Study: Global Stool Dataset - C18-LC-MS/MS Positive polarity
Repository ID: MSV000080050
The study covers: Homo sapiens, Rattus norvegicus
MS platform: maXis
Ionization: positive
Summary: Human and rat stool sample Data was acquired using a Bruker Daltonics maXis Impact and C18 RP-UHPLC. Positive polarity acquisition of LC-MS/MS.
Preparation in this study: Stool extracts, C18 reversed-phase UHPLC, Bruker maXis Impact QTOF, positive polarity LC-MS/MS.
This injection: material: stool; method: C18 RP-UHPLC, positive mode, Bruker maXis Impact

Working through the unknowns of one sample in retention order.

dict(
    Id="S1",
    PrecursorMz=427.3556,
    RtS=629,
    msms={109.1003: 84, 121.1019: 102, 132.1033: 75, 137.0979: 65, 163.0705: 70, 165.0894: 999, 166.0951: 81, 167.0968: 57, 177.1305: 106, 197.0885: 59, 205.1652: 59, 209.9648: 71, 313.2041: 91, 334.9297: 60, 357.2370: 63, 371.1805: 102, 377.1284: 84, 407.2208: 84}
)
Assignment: Peaks explained: 165.0894 C10H13O2+, 109.1003 C8H13+. Ion formula probably C29H47O2+. Likely class: Prenol lipids. Estimated probability 0.80.

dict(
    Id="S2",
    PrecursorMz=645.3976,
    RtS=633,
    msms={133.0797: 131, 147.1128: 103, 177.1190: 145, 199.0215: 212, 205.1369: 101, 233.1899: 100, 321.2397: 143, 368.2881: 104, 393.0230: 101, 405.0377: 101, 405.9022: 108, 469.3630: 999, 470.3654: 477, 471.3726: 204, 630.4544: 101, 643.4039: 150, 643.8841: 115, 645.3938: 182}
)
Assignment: Precursor loses C6H8O6 to 469.3630. Ion formula probably C35H58NaO9+.

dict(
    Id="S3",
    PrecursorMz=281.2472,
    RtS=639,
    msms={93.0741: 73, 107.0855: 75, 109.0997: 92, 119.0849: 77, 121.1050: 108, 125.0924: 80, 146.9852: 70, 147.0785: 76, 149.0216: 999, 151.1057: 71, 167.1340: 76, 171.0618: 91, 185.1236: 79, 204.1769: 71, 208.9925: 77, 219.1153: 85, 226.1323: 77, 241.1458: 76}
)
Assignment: Composition C18H33O2+; not identified further. This scan alone may not settle the call. Some main peaks are unassigned, so the spectrum may be mixed.

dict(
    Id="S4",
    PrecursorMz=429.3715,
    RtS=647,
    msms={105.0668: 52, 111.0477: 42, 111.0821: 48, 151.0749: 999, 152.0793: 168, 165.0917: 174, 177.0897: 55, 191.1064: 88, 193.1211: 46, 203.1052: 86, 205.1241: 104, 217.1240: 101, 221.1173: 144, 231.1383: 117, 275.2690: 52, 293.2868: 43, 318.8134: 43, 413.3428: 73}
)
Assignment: Fragments: 203.1052 C13H15O2+, 191.1064 C12H15O2+, 177.0897 C11H13O2+, 151.0749 C9H11O2+. Ion formula probably C29H49O2+. Estimated probability 0.80.

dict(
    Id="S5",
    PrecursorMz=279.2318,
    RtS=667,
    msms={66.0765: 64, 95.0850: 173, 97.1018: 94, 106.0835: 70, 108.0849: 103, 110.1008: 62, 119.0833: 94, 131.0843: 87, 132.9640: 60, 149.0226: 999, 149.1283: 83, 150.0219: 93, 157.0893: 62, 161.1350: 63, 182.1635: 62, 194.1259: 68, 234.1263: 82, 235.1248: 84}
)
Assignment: Composition C18H31O2+; not identified further. This scan alone may not settle the call. Some main peaks are unassigned, so the spectrum may be mixed.

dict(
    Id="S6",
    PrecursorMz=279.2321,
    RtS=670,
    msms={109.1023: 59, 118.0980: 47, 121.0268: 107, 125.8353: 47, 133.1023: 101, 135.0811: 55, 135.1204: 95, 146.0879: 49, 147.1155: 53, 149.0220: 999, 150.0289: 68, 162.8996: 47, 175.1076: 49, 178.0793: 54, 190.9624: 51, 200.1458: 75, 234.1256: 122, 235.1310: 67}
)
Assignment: Composition C18H31O2+; not identified further. This scan alone may not settle the call. Some main peaks are unassigned, so the spectrum may be mixed.

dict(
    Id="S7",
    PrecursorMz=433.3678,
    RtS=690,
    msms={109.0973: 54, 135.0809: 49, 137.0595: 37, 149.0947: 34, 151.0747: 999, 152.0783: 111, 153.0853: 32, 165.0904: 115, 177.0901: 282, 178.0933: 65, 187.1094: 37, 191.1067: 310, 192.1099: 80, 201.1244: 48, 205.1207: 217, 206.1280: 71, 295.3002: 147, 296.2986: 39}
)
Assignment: Peaks explained: 191.1067 C12H15O2+, 177.0901 C11H13O2+, 151.0747 C9H11O2+. Ion C28H49O3+, likely [M+H]+ of C28H48O3; structure open. Likely class: Prenol lipids. Estimated probability 0.87.
Structure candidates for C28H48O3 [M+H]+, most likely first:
- 30% 13'-Hydroxy-gamma-tocopherol, Cc1c(O)cc2c(c1C)OC(C)(CCCC(C)CCCC(C)CCCC(C)CO)CC2
- 4% Cc1cc(O)c(C)c2c1OC(C)(CCCC(C)CCCC(C)CCCC(C)CO)CC2 (in silico)
- 66% not listed

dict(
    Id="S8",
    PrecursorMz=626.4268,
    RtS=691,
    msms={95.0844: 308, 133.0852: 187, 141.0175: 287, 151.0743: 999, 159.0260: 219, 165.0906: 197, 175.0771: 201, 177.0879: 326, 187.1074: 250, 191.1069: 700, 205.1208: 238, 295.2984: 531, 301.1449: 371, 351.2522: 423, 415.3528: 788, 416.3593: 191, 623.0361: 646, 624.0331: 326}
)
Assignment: Ion formula probably C34H60NO9+. This scan alone may not settle the call.
